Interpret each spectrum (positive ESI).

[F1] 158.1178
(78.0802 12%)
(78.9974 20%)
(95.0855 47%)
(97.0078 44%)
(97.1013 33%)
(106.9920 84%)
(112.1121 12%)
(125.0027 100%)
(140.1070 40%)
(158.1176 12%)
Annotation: The ion is C8H16NO2+. Much of the strong signal is not assigned to this ion. It comes off at 1.9 min.

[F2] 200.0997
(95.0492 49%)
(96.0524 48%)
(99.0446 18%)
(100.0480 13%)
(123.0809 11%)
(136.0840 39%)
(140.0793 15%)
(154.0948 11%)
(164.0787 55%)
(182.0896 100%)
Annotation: Ion formula probably C10H15O4+. The selected precursor is its M+1 isotope peak. It comes off at 2.0 min.

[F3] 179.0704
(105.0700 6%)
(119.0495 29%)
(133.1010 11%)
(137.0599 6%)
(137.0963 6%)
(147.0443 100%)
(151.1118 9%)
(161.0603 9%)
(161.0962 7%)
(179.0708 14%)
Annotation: Tentatively Methyl 4-hydroxycinnamate, COC(=O)C=Cc1ccc(O)cc1 or a related isomer (C10H10O3, [M+H]+). It comes off at 1.6 min.
Peak formulas, by exact mass: 105.0700 C8H9+ | 119.0495 C8H7O+ | 137.0599 C8H9O2+ | 147.0443 C9H7O2+ | 161.0603 C10H9O2+ | 179.0708 C10H11O3+ precursor
Structure candidates for C10H10O3 [M+H]+, most likely first: Methyl 4-hydroxycinnamate, COC(=O)C=Cc1ccc(O)cc1: 0.38 | Coniferyl aldehyde, COc1cc(C=CC=O)ccc1O: 0.07 | other: 0.55

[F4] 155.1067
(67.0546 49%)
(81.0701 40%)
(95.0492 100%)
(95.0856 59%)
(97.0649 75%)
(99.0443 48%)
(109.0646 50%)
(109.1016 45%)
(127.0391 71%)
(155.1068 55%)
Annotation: Ion C9H15O2+, likely [M+H]+ of C9H14O2; structure open. It comes off at 1.6 min.
Peak formulas, by exact mass: 67.0546 C5H7+ | 81.0701 C6H9+ | 95.0492 C6H7O+ | 95.0856 C7H11+ | 97.0649 C6H9O+ | 99.0443 C5H7O2+ | 109.0646 C7H9O+ | 109.1016 C8H13+ | 155.1068 C9H15O2+ precursor

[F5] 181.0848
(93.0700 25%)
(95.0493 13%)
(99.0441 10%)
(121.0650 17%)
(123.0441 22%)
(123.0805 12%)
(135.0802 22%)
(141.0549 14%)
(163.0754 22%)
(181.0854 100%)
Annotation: Mass differences fit H2O to 163.0754, CH2O2 to 135.0802. Low-mass fragments fit 141.0549 C7H9O3+, 135.0802 C9H11O+, 123.0805 C8H11O+, 123.0441 C7H7O2+, 121.0650 C8H9O+, 99.0441 C5H7O2+, 95.0493 C6H7O+, 93.0700 C7H9+. It comes off at 0.9 min.

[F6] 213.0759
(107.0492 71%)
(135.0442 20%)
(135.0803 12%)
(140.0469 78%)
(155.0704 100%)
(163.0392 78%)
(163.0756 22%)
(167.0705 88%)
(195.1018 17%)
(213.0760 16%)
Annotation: [M+H]+ of C10H12O5; best candidate, uncertain: Danielone, COc1cc(C(=O)CO)cc(OC)c1O. It comes off at 2.0 min.
Peak formulas, by exact mass: 107.0492 C7H7O+ | 135.0442 C8H7O2+ | 135.0803 C9H11O+ | 140.0469 C7H8O3+• | 155.0704 C8H11O3+ | 163.0392 C9H7O3+ | 167.0705 C9H11O3+ | 213.0760 C10H13O5+ precursor
Structure candidates for C10H12O5 [M+H]+, most likely first: Danielone, COc1cc(C(=O)CO)cc(OC)c1O: 0.67 | other: 0.33

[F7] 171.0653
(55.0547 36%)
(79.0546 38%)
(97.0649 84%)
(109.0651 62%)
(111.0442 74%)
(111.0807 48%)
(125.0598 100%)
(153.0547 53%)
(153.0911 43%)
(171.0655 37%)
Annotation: Ion C8H11O4+, likely [M+H]+ of C8H10O4; structure open. It comes off at 0.8 min.
Peak formulas, by exact mass: 55.0547 C4H7+ | 79.0546 C6H7+ | 97.0649 C6H9O+ | 109.0651 C7H9O+ | 111.0442 C6H7O2+ | 125.0598 C7H9O2+ | 153.0547 C8H9O3+ | 171.0655 C8H11O4+ precursor
Structure candidates for C8H10O4 [M+H]+, most likely first: 3,4-dihydroxyphenylglycol, OCC(O)c1ccc(O)c(O)c1: 0.07 | 1,6-dihydroxy-2-methylcyclohexa-2,4-dienecarboxylic acid, CC1=CC=CC(O)C1(O)C(=O)O: 0.03 | other: 0.90

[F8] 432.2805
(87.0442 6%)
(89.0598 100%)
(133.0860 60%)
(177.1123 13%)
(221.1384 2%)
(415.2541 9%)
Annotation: [M+NH4]+ of C18H38O10, probably Nonaethylene glycol, OCCOCCOCCOCCOCCOCCOCCOCCOCCO. It comes off at 2.4 min.
Peak formulas, by exact mass: 87.0442 C4H7O2+ | 89.0598 C4H9O2+ | 133.0860 C6H13O3+ | 177.1123 C8H17O4+ | 415.2541 C18H39O10+
Structure candidates for C18H38O10 [M+NH4]+, most likely first: Nonaethylene glycol, OCCOCCOCCOCCOCCOCCOCCOCCOCCO: 0.88 | other: 0.12

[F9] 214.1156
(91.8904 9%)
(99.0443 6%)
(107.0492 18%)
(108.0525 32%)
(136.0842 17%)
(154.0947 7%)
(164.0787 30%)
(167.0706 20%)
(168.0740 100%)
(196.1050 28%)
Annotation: The ion is C11H17O4+. The selected precursor is its M+1 isotope peak. It comes off at 2.1 min.

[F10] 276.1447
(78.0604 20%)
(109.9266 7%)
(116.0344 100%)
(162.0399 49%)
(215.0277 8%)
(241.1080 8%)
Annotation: Ion C12H22NO6+, likely [M+H]+ of C12H21NO6; structure open. Likely class: Carboxylic acids and derivatives. It comes off at 1.2 min.
Peak formulas, by exact mass: 116.0344 C4H6NO3+ | 162.0399 C5H8NO5+ | 241.1080 C12H17O5+

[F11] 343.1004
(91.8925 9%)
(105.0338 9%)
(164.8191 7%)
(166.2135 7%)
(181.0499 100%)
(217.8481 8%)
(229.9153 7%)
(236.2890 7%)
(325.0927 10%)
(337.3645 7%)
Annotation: Tentative formulas, best first: C13H20NaO9+, score 0.72; C19H19O4S+, score 0.13. The first would be C13H20O9 as [M+Na]+. If C13H20NaO9+: main product ions: 181.0499 C9H9O4+, 105.0338 C7H5O+. It comes off at 1.6 min.

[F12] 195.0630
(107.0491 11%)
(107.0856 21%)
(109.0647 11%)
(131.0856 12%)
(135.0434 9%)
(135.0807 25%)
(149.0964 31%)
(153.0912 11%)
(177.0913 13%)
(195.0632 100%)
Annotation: Ion formula probably C8H12NaO4+. It comes off at 1.3 min.

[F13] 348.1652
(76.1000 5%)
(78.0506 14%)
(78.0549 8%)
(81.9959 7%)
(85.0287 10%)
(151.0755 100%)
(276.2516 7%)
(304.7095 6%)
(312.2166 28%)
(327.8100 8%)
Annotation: Ion formula probably C15H26NO8+. It comes off at 0.9 min.
Peak formulas, by exact mass: 85.0287 C4H5O2+ | 151.0755 C9H11O2+
Structure candidates for C15H22O8 [M+NH4]+, most likely first: 1-(p-Hydroxyphenyl)propylene glycol 4'-glucoside, CC(O)C(O)c1ccc(OC2OC(CO)C(O)C(O)C2O)cc1: 0.12 | other: 0.88

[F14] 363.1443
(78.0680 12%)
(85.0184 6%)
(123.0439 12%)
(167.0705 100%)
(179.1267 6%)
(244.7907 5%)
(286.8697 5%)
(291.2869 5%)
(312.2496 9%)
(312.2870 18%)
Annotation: Ion C19H23O7+, likely [M+H]+ of C19H22O7; structure open. It comes off at 1.7 min.
Peak formulas, by exact mass: 123.0439 C7H7O2+ | 167.0705 C9H11O3+

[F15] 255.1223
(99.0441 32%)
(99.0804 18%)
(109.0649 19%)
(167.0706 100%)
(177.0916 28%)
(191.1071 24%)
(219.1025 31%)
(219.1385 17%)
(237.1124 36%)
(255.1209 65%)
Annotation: Mass differences fit H2O to 237.1124, CH2O2 + H2O to 191.1071, C6H10O4 to 109.0649. Tentative formulas, best first: C13H19O5+, score 0.89. The first would be C13H18O5 as [M+H]+. If C13H19O5+: main product ions: 237.1124 C13H17O4+, 219.1025 C13H15O3+, 191.1071 C12H15O2+, 177.0916 C11H13O2+, 167.0706 C9H11O3+, 109.0649 C7H9O+, 99.0804 C6H11O+, 99.0441 C5H7O2+. It comes off at 2.2 min.

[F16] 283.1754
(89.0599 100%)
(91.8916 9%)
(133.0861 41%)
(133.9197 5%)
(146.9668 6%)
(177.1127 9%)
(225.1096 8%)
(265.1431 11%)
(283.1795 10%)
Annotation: [M+H]+ of C12H26O7, probably Hexaethylene glycol, OCCOCCOCCOCCOCCOCCO. It comes off at 1.5 min.
Peak formulas, by exact mass: 89.0599 C4H9O2+ | 133.0861 C6H13O3+ | 177.1127 C8H17O4+
Structure candidates for C12H26O7 [M+H]+, most likely first: Hexaethylene glycol, OCCOCCOCCOCCOCCOCCO: 0.81 | other: 0.19

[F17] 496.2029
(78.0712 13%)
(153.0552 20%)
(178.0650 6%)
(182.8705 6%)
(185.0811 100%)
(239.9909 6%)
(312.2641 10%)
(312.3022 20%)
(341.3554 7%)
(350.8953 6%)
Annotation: Likely Kelampayoside A, COc1cc(OC2OC(COC3OCC(O)(CO)C3O)C(O)C(O)C2O)cc(OC)c1OC or a close isomer (C20H30O13, [M+NH4]+). It comes off at 1.6 min.
Peak formulas, by exact mass: 153.0552 C8H9O3+ | 178.0650 C13H8N+ | 185.0811 C9H13O4+

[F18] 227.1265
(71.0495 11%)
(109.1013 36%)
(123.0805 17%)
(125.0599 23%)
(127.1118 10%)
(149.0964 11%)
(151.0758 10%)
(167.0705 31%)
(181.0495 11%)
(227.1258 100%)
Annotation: Low-mass fragments fit 167.0705 C9H11O3+, 151.0758 C9H11O2+, 149.0964 C10H13O+, 127.1118 C8H15O+, 125.0599 C7H9O2+, 123.0805 C8H11O+, 109.1013 C8H13+, 71.0495 C4H7O+. It comes off at 1.8 min.

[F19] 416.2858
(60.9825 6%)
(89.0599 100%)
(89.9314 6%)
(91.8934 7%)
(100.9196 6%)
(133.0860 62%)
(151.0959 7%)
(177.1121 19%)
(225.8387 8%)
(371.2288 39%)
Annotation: Ion C18H42NO9+, likely [M+NH4]+ of C18H38O9; structure open. Likely class: Organooxygen compounds. It comes off at 2.3 min.
Peak formulas, by exact mass: 89.0599 C4H9O2+ | 133.0860 C6H13O3+ | 151.0959 C6H15O4+ | 177.1121 C8H17O4+ | 371.2288 C16H35O9+
Structure candidates for C18H38O9 [M+NH4]+, most likely first: 3,6,9,12,15,18,21,24-octaoxahexacosan-1-ol, CCOCCOCCOCCOCCOCCOCCOCCOCCO: 0.41 | other: 0.59

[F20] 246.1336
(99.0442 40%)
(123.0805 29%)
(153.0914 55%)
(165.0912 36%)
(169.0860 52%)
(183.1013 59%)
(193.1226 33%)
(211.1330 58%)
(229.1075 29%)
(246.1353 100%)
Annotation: Ion C11H20NO5+, likely [M+NH4]+ of C11H16O5; structure open. It comes off at 2.3 min.
Peak formulas, by exact mass: 99.0442 C5H7O2+ | 123.0805 C8H11O+ | 153.0914 C9H13O2+ | 165.0912 C10H13O2+ | 169.0860 C9H13O3+ | 183.1013 C10H15O3+ | 229.1075 C11H17O5+ | 246.1353 C11H20NO5+ precursor

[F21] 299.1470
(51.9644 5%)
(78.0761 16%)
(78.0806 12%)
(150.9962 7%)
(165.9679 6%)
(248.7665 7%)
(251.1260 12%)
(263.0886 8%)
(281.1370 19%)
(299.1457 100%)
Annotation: The ion is C13H24NaO6+. A better scan would help confirm this. It comes off at 1.7 min.

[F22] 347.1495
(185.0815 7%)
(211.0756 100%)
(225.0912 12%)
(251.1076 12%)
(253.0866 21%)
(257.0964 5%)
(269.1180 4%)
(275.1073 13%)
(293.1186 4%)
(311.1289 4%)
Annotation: Tentatively Oc1ccc2cc1-c1cc(ccc1O)CC(O)C(O)CC(O)C(O)C2 or a related isomer (C19H22O6, [M+H]+). It comes off at 2.2 min.
Peak formulas, by exact mass: 185.0815 C9H13O4+ | 211.0756 C14H11O2+ | 225.0912 C15H13O2+ | 251.1076 C17H15O2+ | 253.0866 C16H13O3+ | 257.0964 C19H13O+ | 269.1180 C17H17O3+ | 275.1073 C19H15O2+ | 311.1289 C19H19O4+
Structure candidates for C19H22O6 [M+H]+, most likely first: Oc1ccc2cc1-c1cc(ccc1O)CC(O)C(O)CC(O)C(O)C2: 0.35 | Oc1ccc2cc1-c1cc(ccc1O)CC(O)C(O)C(O)CC(O)C2: 0.11 | other: 0.54

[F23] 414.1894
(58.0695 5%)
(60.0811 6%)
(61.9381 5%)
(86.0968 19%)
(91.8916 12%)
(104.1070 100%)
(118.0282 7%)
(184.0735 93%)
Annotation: Tentatively the lipid LPC 8:1;O2 (C16H32NO9P, [M+H]+). It comes off at 2.1 min.
Peak formulas, by exact mass: 60.0811 C3H10N+ | 86.0968 C5H12N+ | 104.1070 C5H14NO+ | 118.0282 C7H4NO+ | 184.0735 C5H15NO4P+

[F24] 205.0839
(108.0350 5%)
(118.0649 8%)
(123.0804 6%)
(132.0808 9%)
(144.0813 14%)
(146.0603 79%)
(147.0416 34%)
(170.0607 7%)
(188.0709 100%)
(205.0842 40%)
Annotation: Ion formula probably C10H14NaO3+. Another ion of the same compound would help confirm this. Much of the strong signal is not assigned to this ion. It comes off at 1.1 min.

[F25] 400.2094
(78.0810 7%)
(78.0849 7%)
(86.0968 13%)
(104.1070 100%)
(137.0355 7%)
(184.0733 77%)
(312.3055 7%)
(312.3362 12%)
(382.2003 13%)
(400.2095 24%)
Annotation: Tentatively the lipid LPC 8:0;O (C16H34NO8P, [M+H]+). It comes off at 2.1 min.
Peak formulas, by exact mass: 86.0968 C5H12N+ | 104.1070 C5H14NO+ | 137.0355 C4H10O3P+ | 184.0733 C5H15NO4P+ | 382.2003 C16H33NO7P+ | 400.2095 C16H35NO8P+ precursor

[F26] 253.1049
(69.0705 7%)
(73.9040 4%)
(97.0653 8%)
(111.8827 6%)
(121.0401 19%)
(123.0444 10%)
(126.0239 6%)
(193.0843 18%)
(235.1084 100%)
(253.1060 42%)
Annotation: Ion formula probably C11H18NaO5+. A better scan would help confirm this. Much of the strong signal is not assigned to this ion. It comes off at 1.0 min.

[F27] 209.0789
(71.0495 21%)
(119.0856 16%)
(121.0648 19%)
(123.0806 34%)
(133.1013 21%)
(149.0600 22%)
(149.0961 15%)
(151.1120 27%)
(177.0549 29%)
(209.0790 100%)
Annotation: Ion C9H14NaO4+, likely [M+Na]+ of C9H14O4; structure open. Another ion of the same compound would help confirm this. It comes off at 2.3 min.
Peak formulas, by exact mass: 71.0495 C4H7O+ | 121.0648 C8H9O+ | 123.0806 C8H11O+ | 149.0600 C9H9O2+ | 209.0790 C9H14NaO4+ precursor

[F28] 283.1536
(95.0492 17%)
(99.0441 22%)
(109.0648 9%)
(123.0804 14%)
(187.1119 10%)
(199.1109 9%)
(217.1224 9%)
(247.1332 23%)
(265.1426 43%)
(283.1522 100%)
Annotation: Mass differences fit H2O to 265.1426, 2 H2O to 247.1332. Low-mass fragments fit 123.0804 C8H11O+, 109.0648 C7H9O+, 99.0441 C5H7O2+, 95.0492 C6H7O+. It comes off at 2.4 min.

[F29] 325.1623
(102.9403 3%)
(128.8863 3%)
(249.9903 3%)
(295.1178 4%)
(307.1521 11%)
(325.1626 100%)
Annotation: The ion is C15H26NaO6+. A better scan would help confirm this. It comes off at 1.9 min.

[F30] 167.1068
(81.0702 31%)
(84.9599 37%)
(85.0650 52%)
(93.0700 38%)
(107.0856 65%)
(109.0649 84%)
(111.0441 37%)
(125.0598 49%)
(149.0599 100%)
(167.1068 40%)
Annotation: Ion C10H15O2+, likely [M+H]+ of C10H14O2; structure open. It comes off at 1.0 min.
Peak formulas, by exact mass: 81.0702 C6H9+ | 85.0650 C5H9O+ | 93.0700 C7H9+ | 107.0856 C8H11+ | 109.0649 C7H9O+ | 111.0441 C6H7O2+ | 125.0598 C7H9O2+ | 167.1068 C10H15O2+ precursor

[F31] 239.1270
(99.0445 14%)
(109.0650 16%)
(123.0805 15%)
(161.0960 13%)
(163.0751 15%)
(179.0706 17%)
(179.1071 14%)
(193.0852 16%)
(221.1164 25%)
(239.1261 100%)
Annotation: Mass differences fit H2O to 221.1164, C2H6O to 193.0852. Low-mass fragments fit 161.0960 C11H13O+, 123.0805 C8H11O+, 109.0650 C7H9O+, 99.0445 C5H7O2+. It comes off at 1.9 min.

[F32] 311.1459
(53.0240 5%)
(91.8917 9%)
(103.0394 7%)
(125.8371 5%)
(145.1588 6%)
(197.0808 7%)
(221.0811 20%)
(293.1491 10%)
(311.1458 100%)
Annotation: Low-mass fragments fit 145.1588 C9H21O+, 103.0394 C4H7O3+. It comes off at 1.9 min.

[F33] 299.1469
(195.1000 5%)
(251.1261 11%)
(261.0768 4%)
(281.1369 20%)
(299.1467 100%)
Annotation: Ion formula probably C13H24NaO6+. It comes off at 1.3 min.
Peak formulas, by exact mass: 195.1000 C9H16NaO3+ | 251.1261 C12H20NaO4+ | 281.1369 C13H22NaO5+ | 299.1467 C13H24NaO6+ precursor

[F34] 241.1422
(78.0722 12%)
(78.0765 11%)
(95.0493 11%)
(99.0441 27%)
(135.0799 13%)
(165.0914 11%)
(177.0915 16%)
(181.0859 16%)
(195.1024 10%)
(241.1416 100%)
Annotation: Low-mass fragments fit 165.0914 C10H13O2+, 99.0441 C5H7O2+, 95.0493 C6H7O+. It comes off at 1.7 min.

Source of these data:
Species: Homo sapiens
MS platform: Q Exactive
This injection: material: skin swab
Study: Pharm vs Control Skin study
